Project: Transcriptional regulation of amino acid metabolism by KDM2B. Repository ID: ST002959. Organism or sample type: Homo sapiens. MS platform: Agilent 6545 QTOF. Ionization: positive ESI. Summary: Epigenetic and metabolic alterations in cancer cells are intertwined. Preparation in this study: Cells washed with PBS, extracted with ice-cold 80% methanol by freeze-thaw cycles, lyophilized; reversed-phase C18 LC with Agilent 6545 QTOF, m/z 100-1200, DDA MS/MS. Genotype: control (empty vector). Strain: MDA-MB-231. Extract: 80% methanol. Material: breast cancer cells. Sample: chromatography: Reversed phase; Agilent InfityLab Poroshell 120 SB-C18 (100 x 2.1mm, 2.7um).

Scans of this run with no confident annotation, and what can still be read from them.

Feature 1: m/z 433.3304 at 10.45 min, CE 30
strong (>30%): 57.071 [C4H9+] 71.086 [C5H11+] 85.102 [C6H13+] 149.023 [C8H5O3+]
medium (5-30%): 71.970 89.060 95.086 [C7H11+] 99.044 [C5H7O2+] 101.060 [C5H9O2+] 109.065 [C7H9O+] 113.060 [C6H9O2+] 123.080 [C8H11O+] 133.086 137.095 139.075 [C8H11O2+] 150.027 169.085 328.031
Interpretation: Ion C27H45O4+, likely [M+H]+ of C27H44O4; structure open. Likely class: Benzene and substituted derivatives.
Structure candidates for C27H44O4 [M+H]+, most likely first: CC(C)CCCCCCCOC(=O)c1ccccc1C(=O)OCCCCCCC(C)C: 0.14 | 2-O-decyl 1-O-nonyl benzene-1,2-dicarboxylate, CCCCCCCCCCOC(=O)c1ccccc1C(=O)OCCCCCCCCC: 0.09 | not listed: 0.77

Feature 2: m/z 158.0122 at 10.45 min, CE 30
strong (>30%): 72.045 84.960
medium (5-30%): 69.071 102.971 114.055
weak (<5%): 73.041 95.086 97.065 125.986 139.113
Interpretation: Unknown.

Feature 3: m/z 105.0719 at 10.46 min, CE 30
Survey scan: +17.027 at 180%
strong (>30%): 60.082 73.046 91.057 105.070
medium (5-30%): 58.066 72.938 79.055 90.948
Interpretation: Precursor loses CH4O to 73.046. By mass alone: 79.055 C6H7+.

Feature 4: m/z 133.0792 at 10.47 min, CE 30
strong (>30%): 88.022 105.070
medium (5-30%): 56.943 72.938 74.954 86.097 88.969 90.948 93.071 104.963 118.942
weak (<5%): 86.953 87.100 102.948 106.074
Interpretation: Tentative composition C5H13N2S+. Much of the strong signal is not assigned to this ion.

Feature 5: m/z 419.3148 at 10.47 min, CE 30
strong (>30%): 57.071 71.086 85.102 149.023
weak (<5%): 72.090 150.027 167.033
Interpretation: By mass alone: 85.102 C6H13+, 71.086 C5H11+.

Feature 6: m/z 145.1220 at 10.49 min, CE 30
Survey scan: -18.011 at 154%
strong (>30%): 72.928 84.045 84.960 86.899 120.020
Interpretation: Ion C8H17O2+, likely [M+H]+ of C8H16O2; structure open. Much of the strong signal is not assigned to this ion.

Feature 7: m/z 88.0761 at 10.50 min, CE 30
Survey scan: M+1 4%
strong (>30%): 88.076 [precursor]
medium (5-30%): 70.066 [C4H8N+ (loss of H2O)]
weak (<5%): 56.051 [C3H6N+ (loss of CH4O)] 60.082 69.071 69.916 72.999
Interpretation: Ion formula C4H10NO+; adduct and structure open.
Structure candidates, most likely first: Diethanolamine, OCCNCCO as [M+H-H2O]+: 0.28 | 1,2-dimethylaziridin-2-ol, CN1CC1(C)O as [M+H]+: 0.05 | 2-(1-Aziridinyl)ethanol, OCCN1CC1 as [M+H]+: 0.04 | not listed: 0.63

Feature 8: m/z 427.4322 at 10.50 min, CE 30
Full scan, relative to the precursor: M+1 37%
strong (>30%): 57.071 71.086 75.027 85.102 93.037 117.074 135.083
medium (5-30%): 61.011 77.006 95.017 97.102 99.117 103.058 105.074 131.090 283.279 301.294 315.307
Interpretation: By mass alone: 99.117 C7H15+, 97.102 C7H13+, 85.102 C6H13+, 71.086 C5H11+.

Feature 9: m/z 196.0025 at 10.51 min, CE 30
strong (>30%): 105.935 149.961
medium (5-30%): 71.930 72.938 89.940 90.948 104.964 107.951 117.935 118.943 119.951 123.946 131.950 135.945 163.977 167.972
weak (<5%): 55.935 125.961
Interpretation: Likely inorganic or metal-containing ion.

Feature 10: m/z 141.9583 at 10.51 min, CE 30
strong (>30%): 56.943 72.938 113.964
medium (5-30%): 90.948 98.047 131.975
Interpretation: Likely inorganic or metal-containing ion.

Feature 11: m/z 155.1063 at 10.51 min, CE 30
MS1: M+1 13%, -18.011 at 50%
strong (>30%): 67.055 [C5H7+ (loss of C4H8O2)] 71.014 [C3H3O2+ (loss of C6H12)] 81.071 [C6H9+ (loss of C3H6O2)] 90.904 95.086 [C7H11+ (loss of C2H4O2)] 109.101 [C8H13+ (loss of CH2O2)] 113.019 122.930 137.096 [C9H13O+ (loss of H2O)] 140.940 155.106 [precursor]
medium (5-30%): 69.071 [C5H9+ (loss of C4H6O2)] 85.065 [C5H9O+ (loss of C4H6O)] 93.070 [C7H9+ (loss of C2H6O2)] 97.065 [C6H9O+ (loss of C3H6O)] 99.044 [C5H7O2+ (loss of C4H8)] 123.080 [C8H11O+ (loss of CH4O)] 127.076 [C7H11O2+ (loss of C2H4)]
Interpretation: Ion C9H15O2+, likely [M+H]+ of C9H14O2; structure open.

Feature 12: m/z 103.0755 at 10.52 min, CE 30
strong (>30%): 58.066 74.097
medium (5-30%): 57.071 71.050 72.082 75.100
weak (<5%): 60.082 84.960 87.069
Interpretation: Tentative composition C5H11O2+.

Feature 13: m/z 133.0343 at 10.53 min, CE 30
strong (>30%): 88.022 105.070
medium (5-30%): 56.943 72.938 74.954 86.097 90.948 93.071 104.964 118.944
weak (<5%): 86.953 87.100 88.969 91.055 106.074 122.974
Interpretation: No annotation.

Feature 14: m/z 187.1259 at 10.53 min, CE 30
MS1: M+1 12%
strong (>30%): 88.022 [C3H6NS+ (loss of C6H13N)] 187.127 [precursor]
medium (5-30%): 83.086 [C6H11+ (loss of C3H8N2S)] 109.102 [C8H13+ (loss of CH6N2S)] 116.952 119.975 142.069 [C7H12NS+ (loss of C2H7N)]
weak (<5%): 81.071 95.086 [C7H11+ (loss of C2H8N2S)] 105.048 [C3H9N2S+ (loss of C6H10)] 117.959 122.930 123.118 127.076 134.963 140.940 141.091 163.966
Interpretation: Ion C9H19N2S+, likely [M+H]+ of C9H18N2S; structure open.
Structure candidates for C9H18N2S [M+H]+, most likely first: 3-cyclohexyl-1,1-dimethylthiourea, CN(C)C(=S)NC1CCCCC1: 0.36 | not listed: 0.64

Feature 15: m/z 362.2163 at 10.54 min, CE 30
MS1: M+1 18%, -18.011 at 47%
strong (>30%): 76.040 [C2H6NO2+] 88.076 [C4H10NO+] 95.086 [C7H11+] 97.065 [C6H9O+] 99.044 [C5H7O2+] 101.060 [C5H9O2+] 111.081 [C7H11O+] 123.082 [C8H11O+] 136.062 169.087 [C9H13O3+ (loss of C8H19NO4)]
Interpretation: Tentative composition C17H32NO7+. This scan alone may not settle the call.
Structure candidates for C17H28O7 [M+NH4]+, most likely first: Monic acid A, CC(=CC(=O)O)CC1OCC(CC2OC2C(C)C(C)O)C(O)C1O: 0.12 | not listed: 0.88

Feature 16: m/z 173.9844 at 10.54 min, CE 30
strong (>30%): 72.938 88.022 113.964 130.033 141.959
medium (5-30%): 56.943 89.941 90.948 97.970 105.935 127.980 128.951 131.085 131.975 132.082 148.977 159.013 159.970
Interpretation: Likely inorganic or metal-containing ion.

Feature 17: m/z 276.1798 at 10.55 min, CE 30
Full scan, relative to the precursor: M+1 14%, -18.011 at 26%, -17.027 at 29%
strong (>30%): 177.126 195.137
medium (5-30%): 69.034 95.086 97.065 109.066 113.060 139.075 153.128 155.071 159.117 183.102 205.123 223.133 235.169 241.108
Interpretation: Ion C13H26NO5+, likely [M+NH4]+ of C13H22O5; structure open.

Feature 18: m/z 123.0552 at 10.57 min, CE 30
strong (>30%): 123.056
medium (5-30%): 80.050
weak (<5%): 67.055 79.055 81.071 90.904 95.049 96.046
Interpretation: Likely Nicotinamide, NC(=O)c1cccnc1 or a close isomer (C6H6N2O, [M+H]+).

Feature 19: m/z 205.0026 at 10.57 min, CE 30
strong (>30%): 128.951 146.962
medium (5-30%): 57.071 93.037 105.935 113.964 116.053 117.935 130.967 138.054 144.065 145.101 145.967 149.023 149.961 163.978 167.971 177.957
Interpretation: Likely inorganic or metal-containing ion.

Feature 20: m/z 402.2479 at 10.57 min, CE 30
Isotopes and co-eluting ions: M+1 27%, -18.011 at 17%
strong (>30%): 88.076 [C4H10NO+] 89.060 [C4H9O2+] 99.044 [C5H7O2+] 109.066 [C7H9O+] 113.060 [C6H9O2+] 115.076 [C6H11O2+] 123.080 [C8H11O+] 127.076 [C7H11O2+] 169.087 [C9H13O3+]
Interpretation: Tentative composition C20H36NO7+.

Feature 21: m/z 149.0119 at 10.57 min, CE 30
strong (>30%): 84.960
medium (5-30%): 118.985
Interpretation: Likely inorganic or metal-containing ion. This scan alone may not settle the call.

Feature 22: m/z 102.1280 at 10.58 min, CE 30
strong (>30%): 102.128 [precursor]
medium (5-30%): 58.066 [C3H8N+ (loss of C3H8)] 74.097 [C4H12N+ (loss of C2H4)]
weak (<5%): 57.071 [C4H9+ (loss of C2H7N)] 70.093 71.050 72.082 [C4H10N+ (loss of C2H6)] 87.068
Interpretation: Likely Triethylamine, CCN(CC)CC (C6H15N, [M+H]+).
Structure candidates for C6H15N [M+H]+, most likely first: Triethylamine, CCN(CC)CC: 0.77 | not listed: 0.23

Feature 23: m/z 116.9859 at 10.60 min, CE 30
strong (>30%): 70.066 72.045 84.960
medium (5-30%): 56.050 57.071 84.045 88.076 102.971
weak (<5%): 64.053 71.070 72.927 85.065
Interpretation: Precursor loses CH4O to 84.960.

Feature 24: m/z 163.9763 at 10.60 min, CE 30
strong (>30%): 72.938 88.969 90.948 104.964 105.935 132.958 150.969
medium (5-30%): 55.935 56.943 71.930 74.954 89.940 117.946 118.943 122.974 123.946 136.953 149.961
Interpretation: Likely inorganic or metal-containing ion.

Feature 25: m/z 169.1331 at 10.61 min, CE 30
strong (>30%): 109.101 [C8H13+ (loss of CH4N2O)] 126.127 [C8H16N+ (loss of HNCO)] 169.133 [precursor]
medium (5-30%): 70.066 [C4H8N+ (loss of C5H9NO)] 73.040 [C2H5N2O+ (loss of C7H12)] 81.071 [C6H9+ (loss of C3H8N2O)] 92.051 [C6H6N+ (loss of C3H11NO)] 93.057 95.086 [C7H11+ (loss of C2H6N2O)] 108.960 111.044 123.080 [C8H11O+ (loss of CH6N2)] 151.112
weak (<5%): 61.040 67.055 [C5H7+ (loss of C4H10N2O)] 83.086 106.944 127.076
Interpretation: Ion C9H17N2O+, likely [M+H]+ of C9H16N2O; structure open.
